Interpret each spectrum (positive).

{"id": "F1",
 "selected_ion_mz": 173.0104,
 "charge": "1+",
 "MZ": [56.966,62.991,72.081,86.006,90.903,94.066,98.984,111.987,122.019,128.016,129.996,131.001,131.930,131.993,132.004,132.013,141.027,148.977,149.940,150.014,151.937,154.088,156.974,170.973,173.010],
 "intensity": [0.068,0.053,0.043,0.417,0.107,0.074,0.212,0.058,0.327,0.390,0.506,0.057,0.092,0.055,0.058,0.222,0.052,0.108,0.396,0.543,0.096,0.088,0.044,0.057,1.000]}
Best ion formula, uncertain: C6H6NO3S+. What was isolated is the M+1 isotope of that ion. Eluted at 1.4 min.

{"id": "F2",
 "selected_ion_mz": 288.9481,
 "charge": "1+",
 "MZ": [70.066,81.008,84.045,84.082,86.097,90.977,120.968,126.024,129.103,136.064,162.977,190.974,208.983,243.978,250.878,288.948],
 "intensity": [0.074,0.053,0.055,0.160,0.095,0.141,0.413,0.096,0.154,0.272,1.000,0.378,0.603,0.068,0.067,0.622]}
Precursor loses HPO3 to 208.983. Low-mass fragments fit 86.097 C5H12N+, 84.082 C5H10N+, 84.045 C4H6NO+, 70.066 C4H8N+. Eluted at 2.1 min.

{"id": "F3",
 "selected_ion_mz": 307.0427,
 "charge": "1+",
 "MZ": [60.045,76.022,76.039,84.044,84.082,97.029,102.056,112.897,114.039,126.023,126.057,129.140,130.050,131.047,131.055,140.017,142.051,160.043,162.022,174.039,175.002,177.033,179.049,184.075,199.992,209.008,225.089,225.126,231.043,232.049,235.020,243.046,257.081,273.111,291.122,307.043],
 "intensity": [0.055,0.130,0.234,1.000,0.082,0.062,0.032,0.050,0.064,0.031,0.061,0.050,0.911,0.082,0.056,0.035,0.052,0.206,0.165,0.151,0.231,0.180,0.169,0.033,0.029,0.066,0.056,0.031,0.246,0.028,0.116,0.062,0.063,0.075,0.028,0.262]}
Precursor loses C5H8O4 to 175.002. Low-mass fragments fit 130.050 C5H8NO3+, 97.029 C5H5O2+, 84.082 C5H10N+, 84.044 C4H6NO+, 76.039 C2H6NO2+, 60.045 C2H6NO+. Eluted at 0.8 min.

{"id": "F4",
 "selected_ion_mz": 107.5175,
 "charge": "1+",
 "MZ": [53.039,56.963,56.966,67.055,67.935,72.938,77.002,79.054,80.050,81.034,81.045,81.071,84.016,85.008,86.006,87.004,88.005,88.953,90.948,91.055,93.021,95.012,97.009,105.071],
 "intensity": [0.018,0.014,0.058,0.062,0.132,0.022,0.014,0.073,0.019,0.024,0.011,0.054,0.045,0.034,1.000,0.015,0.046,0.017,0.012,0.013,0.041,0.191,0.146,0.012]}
Not annotated. Eluted at 1.6 min.

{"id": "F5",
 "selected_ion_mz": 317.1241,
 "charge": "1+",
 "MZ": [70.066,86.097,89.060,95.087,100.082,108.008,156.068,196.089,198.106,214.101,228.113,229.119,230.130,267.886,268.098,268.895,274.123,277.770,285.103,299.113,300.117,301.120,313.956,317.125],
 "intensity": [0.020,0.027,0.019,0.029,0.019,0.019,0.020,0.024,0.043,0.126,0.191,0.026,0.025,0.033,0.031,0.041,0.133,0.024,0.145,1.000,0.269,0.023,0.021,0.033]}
C15H17N4O4+; most likely C15H16N4O4 as [M+H]+. No structure assigned. Likely class: Pteridines and derivatives. A better scan would help confirm this. Estimated probability 0.90. Eluted at 2.6 min.
Assigned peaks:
228.113 = C13H14N3O+ (loss of C2H3NO3)
299.113 = C15H15N4O3+ (loss of H2O)
317.125 = precursor

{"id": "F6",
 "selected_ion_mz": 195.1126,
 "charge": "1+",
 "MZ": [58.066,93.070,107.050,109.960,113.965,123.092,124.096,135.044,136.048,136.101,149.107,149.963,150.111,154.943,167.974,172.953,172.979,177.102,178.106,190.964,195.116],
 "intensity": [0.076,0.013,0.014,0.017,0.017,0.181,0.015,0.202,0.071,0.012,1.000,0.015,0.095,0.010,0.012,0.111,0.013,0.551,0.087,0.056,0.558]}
Formula candidates: C10H15N2O2+ (score 0.94, explains 57%). The first would be C10H14N2O2 as [M+H]+. If C10H15N2O2+: assigned ions: 177.102 C10H13N2O+, 149.107 C9H13N2+, 135.044 C8H7O2+, 123.092 C7H11N2+, 58.066 C3H8N+. Precursor loses H2O to 177.102, CH2O2 to 149.107. Eluted at 2.1 min.

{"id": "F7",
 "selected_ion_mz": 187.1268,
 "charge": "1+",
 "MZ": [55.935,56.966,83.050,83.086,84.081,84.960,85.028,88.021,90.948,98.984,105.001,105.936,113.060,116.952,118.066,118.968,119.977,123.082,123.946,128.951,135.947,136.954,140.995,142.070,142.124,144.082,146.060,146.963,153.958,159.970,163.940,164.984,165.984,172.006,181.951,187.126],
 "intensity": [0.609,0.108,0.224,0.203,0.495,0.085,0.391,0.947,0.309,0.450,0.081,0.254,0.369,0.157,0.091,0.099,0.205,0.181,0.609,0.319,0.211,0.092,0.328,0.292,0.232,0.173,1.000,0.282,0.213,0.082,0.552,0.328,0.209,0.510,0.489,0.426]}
Best ion formula, uncertain: C9H19N2S+. The call may need more than this one scan. Some main peaks are unassigned, so the spectrum may be mixed. Eluted at 1.6 min.

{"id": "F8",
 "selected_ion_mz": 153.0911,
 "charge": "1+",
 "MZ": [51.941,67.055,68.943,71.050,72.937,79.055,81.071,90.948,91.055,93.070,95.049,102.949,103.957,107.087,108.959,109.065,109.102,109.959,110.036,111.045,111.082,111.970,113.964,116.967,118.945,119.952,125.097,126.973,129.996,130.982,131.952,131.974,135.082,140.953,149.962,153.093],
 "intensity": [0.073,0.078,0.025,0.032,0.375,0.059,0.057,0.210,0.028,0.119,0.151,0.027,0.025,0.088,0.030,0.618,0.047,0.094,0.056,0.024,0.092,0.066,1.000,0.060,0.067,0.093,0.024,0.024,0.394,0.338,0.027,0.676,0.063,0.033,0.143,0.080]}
Composition C9H13O2+; not identified further. A better scan would help confirm this. Some main peaks are unassigned, so the spectrum may be mixed. Eluted at 1.3 min.

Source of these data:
Source: Mus musculus
MS platform: Q-Exactive
Preparation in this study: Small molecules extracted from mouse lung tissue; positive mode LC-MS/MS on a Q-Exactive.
Method: positive mode LC-MS/MS, Q-Exactive
Treatment: air control
Medium: high-fat diet
Latitude and longitude as deposited: 32.84 N, 117.26 W
Genotype: LDLR knockout
Time: 6 weeks
Material: lung tissue
Setting: On counter
Title: Mouse Lung Tissue Extract
Tags: Mouse, Lung
Accession: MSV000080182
